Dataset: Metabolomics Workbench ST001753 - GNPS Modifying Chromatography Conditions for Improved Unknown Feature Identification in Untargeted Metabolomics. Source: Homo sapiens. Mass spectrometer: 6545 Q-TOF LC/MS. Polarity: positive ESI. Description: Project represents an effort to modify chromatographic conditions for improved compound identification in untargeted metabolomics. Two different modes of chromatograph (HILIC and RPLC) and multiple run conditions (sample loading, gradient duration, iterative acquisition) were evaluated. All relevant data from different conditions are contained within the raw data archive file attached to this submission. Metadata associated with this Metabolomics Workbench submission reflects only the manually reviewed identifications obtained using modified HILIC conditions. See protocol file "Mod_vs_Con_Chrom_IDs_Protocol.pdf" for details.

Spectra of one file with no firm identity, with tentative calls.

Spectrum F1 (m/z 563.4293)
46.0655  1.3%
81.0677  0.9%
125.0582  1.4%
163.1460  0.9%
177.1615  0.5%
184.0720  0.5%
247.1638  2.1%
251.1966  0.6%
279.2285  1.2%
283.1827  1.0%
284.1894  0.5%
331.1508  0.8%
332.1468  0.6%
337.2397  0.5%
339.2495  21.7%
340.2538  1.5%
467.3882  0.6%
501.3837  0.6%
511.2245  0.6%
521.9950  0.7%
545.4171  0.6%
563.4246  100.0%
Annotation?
Best ion formula, uncertain: C32H60NaO6+.
Fragment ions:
  563.4246 C32H60NaO6+ precursor
  339.2495 C18H36NaO4+
  279.2285 C16H32NaO2+

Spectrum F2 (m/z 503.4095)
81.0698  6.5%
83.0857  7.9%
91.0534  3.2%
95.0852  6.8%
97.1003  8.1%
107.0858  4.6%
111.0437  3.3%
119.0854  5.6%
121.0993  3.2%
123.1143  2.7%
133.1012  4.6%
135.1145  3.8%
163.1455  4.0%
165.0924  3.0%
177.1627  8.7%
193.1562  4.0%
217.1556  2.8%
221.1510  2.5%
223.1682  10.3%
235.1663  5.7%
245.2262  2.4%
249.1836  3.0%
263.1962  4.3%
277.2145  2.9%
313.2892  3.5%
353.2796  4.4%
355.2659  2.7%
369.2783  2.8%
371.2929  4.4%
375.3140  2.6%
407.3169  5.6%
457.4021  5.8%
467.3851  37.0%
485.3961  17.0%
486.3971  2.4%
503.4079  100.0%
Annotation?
Losses from the precursor: CH2O2 to 457.4021. Fragments with one fitting formula: 133.1012 C10H13+, 119.0854 C9H11+, 111.0437 C6H7O2+, 107.0858 C8H11+, 97.1003 C7H13+, 95.0852 C7H11+, 91.0534 C7H7+, 83.0857 C6H11+, 81.0698 C6H9+. No formula scored well. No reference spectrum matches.

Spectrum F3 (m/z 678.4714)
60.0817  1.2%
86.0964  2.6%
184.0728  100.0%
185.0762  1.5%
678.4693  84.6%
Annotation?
Best ion formula, uncertain: C35H69NO9P+. Likely class: Glycerophospholipids.
Fragment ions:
  678.4693 C35H69NO9P+ precursor
  184.0728 C5H15NO4P+

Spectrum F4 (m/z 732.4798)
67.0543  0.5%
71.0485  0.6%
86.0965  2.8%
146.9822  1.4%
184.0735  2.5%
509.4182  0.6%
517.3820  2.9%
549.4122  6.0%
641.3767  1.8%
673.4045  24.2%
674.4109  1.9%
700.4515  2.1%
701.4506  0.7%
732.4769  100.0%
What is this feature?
Losses from the precursor: C3H9N to 673.4045. Fragments with one fitting formula: 86.0965 C5H12N+. No formula scored well. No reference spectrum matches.

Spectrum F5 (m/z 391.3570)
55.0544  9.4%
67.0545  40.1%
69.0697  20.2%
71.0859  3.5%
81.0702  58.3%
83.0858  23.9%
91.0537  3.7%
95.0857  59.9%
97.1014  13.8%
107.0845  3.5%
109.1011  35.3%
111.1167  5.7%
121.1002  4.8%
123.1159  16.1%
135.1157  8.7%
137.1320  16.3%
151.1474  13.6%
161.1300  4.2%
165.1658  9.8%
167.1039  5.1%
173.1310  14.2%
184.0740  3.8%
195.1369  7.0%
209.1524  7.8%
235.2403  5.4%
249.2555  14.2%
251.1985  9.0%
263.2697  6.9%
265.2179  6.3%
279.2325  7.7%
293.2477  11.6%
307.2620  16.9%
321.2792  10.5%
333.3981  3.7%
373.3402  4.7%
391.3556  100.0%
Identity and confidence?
C26H47O2+; most likely C26H46O2 as [M+H]+. No structure assigned.
Fragment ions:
  391.3556 C26H47O2+ precursor
  321.2792 C21H37O2+ (C5H10 lost)
  307.2620 C20H35O2+ (C6H12 lost)
  293.2477 C19H33O2+ (C7H14 lost)
  209.1524 C13H21O2+ (C13H26 lost)
  195.1369 C12H19O2+ (C14H28 lost)
  151.1474 C11H19+
  137.1320 C10H17+
  135.1157 C10H15+
  123.1159 C9H15+
  121.1002 C9H13+
  111.1167 C8H15+
  109.1011 C8H13+
  107.0845 C8H11+
  97.1014 C7H13+
  95.0857 C7H11+
  91.0537 C7H7+
  83.0858 C6H11+
  81.0702 C6H9+
  71.0859 C5H11+
  69.0697 C5H9+
  67.0545 C5H7+
  55.0544 C4H7+

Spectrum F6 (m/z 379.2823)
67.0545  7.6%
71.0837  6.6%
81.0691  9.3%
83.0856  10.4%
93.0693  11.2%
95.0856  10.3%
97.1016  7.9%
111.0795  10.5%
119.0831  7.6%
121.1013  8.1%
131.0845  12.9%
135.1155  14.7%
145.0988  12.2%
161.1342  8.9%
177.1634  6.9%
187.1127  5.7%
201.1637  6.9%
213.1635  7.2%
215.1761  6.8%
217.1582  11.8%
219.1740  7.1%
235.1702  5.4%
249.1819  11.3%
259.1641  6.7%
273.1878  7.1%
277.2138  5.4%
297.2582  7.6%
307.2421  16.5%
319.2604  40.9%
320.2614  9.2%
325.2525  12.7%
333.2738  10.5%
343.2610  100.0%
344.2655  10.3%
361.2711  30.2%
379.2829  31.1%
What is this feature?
Losses from the precursor: H2O to 361.2711, 2 H2O to 343.2610, C2H4O2 to 319.2604. Fragments with one fitting formula: 121.1013 C9H13+, 97.1016 C7H13+, 95.0856 C7H11+, 93.0693 C7H9+, 83.0856 C6H11+, 81.0691 C6H9+, 67.0545 C5H7+. Ranked ion formulas (unconfirmed): C21H40NaO4+, score 0.10. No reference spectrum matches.

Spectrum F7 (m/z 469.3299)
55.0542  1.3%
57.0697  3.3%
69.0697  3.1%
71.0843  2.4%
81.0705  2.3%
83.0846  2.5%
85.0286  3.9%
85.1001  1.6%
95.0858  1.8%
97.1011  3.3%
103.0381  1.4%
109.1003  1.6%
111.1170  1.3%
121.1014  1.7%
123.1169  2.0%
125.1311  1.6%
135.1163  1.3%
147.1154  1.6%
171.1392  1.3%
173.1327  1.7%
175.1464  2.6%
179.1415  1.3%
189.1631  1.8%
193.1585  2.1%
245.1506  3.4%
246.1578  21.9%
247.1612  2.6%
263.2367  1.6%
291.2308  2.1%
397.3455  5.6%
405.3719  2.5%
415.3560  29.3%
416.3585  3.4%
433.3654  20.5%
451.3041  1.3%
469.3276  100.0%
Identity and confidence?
Fragments with one fitting formula: 173.1327 C13H17+, 123.1169 C9H15+, 121.1014 C9H13+, 109.1003 C8H13+, 97.1011 C7H13+, 95.0858 C7H11+, 85.0286 C4H5O2+, 83.0846 C6H11+, 69.0697 C5H9+, 57.0697 C4H9+. No formula scored well. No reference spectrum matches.

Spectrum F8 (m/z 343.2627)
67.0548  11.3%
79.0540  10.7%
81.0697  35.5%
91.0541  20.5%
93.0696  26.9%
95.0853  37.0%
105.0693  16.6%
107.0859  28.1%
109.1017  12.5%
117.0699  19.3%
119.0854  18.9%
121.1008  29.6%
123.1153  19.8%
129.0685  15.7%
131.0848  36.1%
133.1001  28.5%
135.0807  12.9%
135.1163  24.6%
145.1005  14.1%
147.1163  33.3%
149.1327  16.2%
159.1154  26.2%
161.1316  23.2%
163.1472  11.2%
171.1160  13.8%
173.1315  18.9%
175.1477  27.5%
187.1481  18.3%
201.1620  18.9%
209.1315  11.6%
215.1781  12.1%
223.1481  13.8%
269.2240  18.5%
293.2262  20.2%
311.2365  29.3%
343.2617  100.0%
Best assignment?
A weak lead: FA 22:6 methyl ester, C23H34O2, [M+H]+.
Fragment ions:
  343.2617 C23H35O2+ precursor
  311.2365 C22H31O+ (CH4O lost)
  293.2262 C22H29+ (CH6O2 lost)
  215.1781 C16H23+ (C7H12O2 lost)
  187.1481 C14H19+ (C9H16O2 lost)
  175.1477 C13H19+ (C10H16O2 lost)
  173.1315 C13H17+ (C10H18O2 lost)
  171.1160 C13H15+ (C10H20O2 lost)
  163.1472 C12H19+ (C11H16O2 lost)
  161.1316 C12H17+ (C11H18O2 lost)
  149.1327 C11H17+ (C12H18O2 lost)
  147.1163 C11H15+ (C12H20O2 lost)
  145.1005 C11H13+ (C12H22O2 lost)
  135.1163 C10H15+
  135.0807 C9H11O+
  133.1001 C10H13+
  131.0848 C10H11+
  121.1008 C9H13+
  119.0854 C9H11+
  117.0699 C9H9+
  109.1017 C8H13+
  107.0859 C8H11+
  105.0693 C8H9+
  95.0853 C7H11+
  93.0696 C7H9+
  91.0541 C7H7+
  81.0697 C6H9+
  79.0540 C6H7+
  67.0548 C5H7+
